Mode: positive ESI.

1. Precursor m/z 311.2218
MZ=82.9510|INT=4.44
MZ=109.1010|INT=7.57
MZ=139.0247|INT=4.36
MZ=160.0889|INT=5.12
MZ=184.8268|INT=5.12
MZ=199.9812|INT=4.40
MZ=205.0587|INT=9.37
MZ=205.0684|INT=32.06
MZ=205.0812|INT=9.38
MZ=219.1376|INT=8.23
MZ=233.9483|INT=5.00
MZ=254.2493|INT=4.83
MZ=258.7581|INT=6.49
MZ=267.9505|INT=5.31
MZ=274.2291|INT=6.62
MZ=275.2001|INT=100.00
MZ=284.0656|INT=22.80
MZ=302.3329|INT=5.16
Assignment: Best ion formula, uncertain: C18H31O4+. Estimated probability 0.78. Retention time: 247 s.
Fragment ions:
  109.1010: C8H13+
  275.2001: C18H27O2+

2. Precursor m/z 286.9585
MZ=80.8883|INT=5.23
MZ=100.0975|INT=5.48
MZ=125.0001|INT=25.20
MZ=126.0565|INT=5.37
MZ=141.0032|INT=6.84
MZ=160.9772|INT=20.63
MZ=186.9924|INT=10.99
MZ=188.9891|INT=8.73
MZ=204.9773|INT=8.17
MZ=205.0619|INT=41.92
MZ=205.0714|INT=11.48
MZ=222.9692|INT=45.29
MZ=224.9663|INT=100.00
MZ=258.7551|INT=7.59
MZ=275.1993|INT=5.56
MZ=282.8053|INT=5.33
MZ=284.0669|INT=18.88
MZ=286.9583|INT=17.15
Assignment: Likely inorganic or metal-containing ion. Estimated probability 0.80. Retention time: 258 s.

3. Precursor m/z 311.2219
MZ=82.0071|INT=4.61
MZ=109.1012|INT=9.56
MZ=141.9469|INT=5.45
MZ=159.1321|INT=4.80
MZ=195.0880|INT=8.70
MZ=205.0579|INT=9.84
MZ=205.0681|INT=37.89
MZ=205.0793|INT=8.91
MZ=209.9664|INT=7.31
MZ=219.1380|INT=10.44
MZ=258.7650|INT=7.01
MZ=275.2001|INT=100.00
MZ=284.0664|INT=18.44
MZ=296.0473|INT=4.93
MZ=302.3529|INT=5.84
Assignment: Best ion formula, uncertain: C18H31O4+. Estimated probability 0.78. Retention time: 252 s.
Fragment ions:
  109.1012: C8H13+
  275.2001: C18H27O2+

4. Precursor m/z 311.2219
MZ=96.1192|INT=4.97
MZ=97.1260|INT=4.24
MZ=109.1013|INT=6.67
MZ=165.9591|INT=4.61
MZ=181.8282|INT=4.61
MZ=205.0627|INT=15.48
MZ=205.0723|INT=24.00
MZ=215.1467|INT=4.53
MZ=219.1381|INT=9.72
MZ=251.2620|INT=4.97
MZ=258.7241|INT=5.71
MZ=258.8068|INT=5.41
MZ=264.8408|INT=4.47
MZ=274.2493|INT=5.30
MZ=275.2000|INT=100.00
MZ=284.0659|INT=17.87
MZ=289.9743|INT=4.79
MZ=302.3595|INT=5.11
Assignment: Best ion formula, uncertain: C18H31O4+. Estimated probability 0.79. Retention time: 249 s.
Fragment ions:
  109.1013: C8H13+
  275.2000: C18H27O2+

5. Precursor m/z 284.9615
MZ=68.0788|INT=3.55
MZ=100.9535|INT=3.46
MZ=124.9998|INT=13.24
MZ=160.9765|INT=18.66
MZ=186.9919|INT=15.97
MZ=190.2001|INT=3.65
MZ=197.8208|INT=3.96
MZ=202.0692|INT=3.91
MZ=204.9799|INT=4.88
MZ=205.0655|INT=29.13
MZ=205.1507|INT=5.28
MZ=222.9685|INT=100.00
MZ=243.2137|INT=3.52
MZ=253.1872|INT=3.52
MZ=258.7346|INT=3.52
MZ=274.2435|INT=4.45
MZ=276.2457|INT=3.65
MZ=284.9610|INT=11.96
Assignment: Likely Tris(2-chloroethyl) phosphate, O=P(OCCCl)(OCCCl)OCCCl (C6H12Cl3O4P, [M+H]+). Class: Organic phosphoric acids and derivatives. This scan alone may not settle the call. Estimated probability 0.85. Retention time: 238 s.
Structure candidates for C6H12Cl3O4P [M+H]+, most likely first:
  Tris(2-chloroethyl) phosphate, O=P(OCCCl)(OCCCl)OCCCl 85%
  none of these 15%

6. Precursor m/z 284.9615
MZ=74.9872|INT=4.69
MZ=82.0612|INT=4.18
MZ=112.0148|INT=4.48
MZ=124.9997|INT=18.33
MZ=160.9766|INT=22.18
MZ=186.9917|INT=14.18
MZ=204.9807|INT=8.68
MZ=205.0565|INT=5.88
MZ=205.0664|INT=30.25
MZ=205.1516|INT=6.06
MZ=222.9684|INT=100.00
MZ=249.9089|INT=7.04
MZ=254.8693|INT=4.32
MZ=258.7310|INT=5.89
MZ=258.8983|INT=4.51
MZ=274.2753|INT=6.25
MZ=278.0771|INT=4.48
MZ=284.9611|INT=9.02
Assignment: Likely Tris(2-chloroethyl) phosphate, O=P(OCCCl)(OCCCl)OCCCl (C6H12Cl3O4P, [M+H]+). This scan alone may not settle the call. Estimated probability 0.84. Retention time: 233 s.
Structure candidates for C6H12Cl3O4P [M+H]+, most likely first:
  Tris(2-chloroethyl) phosphate, O=P(OCCCl)(OCCCl)OCCCl 84%
  none of these 16%

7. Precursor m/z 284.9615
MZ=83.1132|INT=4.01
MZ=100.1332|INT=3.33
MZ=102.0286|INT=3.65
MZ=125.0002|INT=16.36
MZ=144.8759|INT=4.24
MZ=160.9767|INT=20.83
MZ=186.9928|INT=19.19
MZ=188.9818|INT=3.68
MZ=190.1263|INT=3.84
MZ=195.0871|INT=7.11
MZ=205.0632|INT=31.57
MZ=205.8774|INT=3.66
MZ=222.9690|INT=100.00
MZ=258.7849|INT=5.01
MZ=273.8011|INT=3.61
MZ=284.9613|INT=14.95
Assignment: Ion formula C6H13Cl3O4P+; adduct and structure open. This scan alone may not settle the call. Retention time: 216 s.

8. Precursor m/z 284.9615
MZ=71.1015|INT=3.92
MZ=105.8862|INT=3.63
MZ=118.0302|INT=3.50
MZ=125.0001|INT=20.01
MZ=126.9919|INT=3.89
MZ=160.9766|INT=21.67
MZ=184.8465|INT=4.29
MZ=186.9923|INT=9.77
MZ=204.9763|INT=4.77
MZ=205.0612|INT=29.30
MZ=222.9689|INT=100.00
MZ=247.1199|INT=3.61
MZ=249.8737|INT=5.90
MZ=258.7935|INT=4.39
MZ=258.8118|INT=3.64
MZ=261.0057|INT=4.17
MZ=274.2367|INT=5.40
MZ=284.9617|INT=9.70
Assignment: Likely Tris(2-chloroethyl) phosphate, O=P(OCCCl)(OCCCl)OCCCl (C6H12Cl3O4P, [M+H]+). This scan alone may not settle the call. Estimated probability 0.84. Retention time: 211 s.
Structure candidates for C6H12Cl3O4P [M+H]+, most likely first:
  Tris(2-chloroethyl) phosphate, O=P(OCCCl)(OCCCl)OCCCl 84%
  none of these 16%

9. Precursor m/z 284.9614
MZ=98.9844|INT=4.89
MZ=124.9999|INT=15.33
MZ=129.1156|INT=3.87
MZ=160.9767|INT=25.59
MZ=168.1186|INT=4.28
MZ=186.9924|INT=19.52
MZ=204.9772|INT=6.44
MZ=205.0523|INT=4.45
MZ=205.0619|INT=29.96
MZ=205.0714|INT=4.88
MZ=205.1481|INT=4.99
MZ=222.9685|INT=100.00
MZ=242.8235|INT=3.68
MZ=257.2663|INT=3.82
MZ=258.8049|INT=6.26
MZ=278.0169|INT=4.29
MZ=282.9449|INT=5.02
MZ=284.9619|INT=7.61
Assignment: Likely Tris(2-chloroethyl) phosphate, O=P(OCCCl)(OCCCl)OCCCl (C6H12Cl3O4P, [M+H]+). This scan alone may not settle the call. Estimated probability 0.87. Retention time: 222 s.
Structure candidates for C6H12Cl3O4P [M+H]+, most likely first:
  Tris(2-chloroethyl) phosphate, O=P(OCCCl)(OCCCl)OCCCl 87%
  none of these 13%

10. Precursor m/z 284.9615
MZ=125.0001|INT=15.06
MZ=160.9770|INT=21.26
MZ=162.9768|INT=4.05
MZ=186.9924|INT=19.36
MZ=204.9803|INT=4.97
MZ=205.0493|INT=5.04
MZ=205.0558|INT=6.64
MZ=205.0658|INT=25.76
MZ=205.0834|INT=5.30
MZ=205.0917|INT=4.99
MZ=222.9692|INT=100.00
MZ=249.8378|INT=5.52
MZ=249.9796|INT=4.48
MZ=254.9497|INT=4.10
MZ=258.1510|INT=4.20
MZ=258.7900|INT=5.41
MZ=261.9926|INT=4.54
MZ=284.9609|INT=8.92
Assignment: Ion formula C6H13Cl3O4P+; adduct and structure open. This scan alone may not settle the call. Retention time: 257 s.

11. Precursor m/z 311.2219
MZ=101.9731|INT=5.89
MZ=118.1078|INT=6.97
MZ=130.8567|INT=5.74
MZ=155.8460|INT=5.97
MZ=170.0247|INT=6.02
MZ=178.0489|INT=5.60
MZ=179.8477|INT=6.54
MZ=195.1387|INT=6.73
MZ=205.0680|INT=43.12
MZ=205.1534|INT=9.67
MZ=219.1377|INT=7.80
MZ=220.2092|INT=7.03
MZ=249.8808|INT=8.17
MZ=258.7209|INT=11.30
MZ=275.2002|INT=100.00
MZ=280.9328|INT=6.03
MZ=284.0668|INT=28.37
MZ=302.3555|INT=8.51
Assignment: Best ion formula, uncertain: C18H31O4+. This scan alone may not settle the call. Estimated probability 0.76. Retention time: 242 s.
Fragment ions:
  195.1387: C12H19O2+
  275.2002: C18H27O2+

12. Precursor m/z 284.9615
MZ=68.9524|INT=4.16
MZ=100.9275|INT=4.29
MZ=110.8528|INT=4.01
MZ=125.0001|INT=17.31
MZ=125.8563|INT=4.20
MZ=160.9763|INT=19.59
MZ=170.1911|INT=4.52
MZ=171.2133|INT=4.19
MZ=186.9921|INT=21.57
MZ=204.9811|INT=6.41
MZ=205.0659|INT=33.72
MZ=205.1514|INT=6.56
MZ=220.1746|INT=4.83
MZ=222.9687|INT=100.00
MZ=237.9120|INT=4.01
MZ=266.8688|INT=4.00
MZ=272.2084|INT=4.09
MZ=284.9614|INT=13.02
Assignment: Likely Tris(2-chloroethyl) phosphate, O=P(OCCCl)(OCCCl)OCCCl (C6H12Cl3O4P, [M+H]+). Class: Organic phosphoric acids and derivatives. This scan alone may not settle the call. Estimated probability 0.87. Retention time: 235 s.
Structure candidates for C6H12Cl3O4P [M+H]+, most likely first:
  Tris(2-chloroethyl) phosphate, O=P(OCCCl)(OCCCl)OCCCl 87%
  none of these 13%

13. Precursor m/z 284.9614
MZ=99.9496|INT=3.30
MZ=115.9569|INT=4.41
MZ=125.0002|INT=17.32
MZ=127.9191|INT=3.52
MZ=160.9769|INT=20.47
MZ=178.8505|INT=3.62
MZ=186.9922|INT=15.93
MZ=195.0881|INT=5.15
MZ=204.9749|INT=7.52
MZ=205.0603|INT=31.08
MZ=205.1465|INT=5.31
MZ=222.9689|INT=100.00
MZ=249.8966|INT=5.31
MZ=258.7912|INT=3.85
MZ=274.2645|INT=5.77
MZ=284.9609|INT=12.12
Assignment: Ion formula C6H13Cl3O4P+; adduct and structure open. This scan alone may not settle the call. Retention time: 224 s.

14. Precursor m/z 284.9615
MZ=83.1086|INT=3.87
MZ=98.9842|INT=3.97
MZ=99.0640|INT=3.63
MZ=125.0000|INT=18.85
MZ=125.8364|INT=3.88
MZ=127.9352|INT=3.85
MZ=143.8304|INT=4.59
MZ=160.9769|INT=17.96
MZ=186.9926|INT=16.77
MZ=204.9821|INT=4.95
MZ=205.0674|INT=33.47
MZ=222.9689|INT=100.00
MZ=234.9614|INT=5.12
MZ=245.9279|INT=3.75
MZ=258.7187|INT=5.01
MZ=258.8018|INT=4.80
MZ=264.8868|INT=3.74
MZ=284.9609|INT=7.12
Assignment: Likely Tris(2-chloroethyl) phosphate, O=P(OCCCl)(OCCCl)OCCCl (C6H12Cl3O4P, [M+H]+). This scan alone may not settle the call. Estimated probability 0.84. Retention time: 255 s.
Structure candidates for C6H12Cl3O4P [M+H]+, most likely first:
  Tris(2-chloroethyl) phosphate, O=P(OCCCl)(OCCCl)OCCCl 84%
  none of these 16%

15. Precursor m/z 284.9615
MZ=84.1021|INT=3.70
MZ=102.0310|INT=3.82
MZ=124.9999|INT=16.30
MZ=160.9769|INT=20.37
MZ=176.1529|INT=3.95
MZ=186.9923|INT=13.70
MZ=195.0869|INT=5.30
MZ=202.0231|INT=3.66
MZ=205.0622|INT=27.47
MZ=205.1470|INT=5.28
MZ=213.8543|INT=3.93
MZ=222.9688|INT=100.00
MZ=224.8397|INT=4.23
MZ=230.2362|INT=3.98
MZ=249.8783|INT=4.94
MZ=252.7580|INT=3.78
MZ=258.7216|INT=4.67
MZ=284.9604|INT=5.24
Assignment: Likely Tris(2-chloroethyl) phosphate, O=P(OCCCl)(OCCCl)OCCCl (C6H12Cl3O4P, [M+H]+). This scan alone may not settle the call. Estimated probability 0.84. Retention time: 219 s.
Structure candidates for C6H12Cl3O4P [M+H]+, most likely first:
  Tris(2-chloroethyl) phosphate, O=P(OCCCl)(OCCCl)OCCCl 84%
  none of these 16%

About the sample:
Organism or sample type: Chrysotila carterae
MS platform: LTQ Orbitrap
Study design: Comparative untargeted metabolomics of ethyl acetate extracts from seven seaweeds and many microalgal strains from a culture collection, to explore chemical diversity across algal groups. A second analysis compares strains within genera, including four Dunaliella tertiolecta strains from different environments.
Material: microalgal culture extract
Strain: CCAP 961-1
Extract: ethyl acetate
Study: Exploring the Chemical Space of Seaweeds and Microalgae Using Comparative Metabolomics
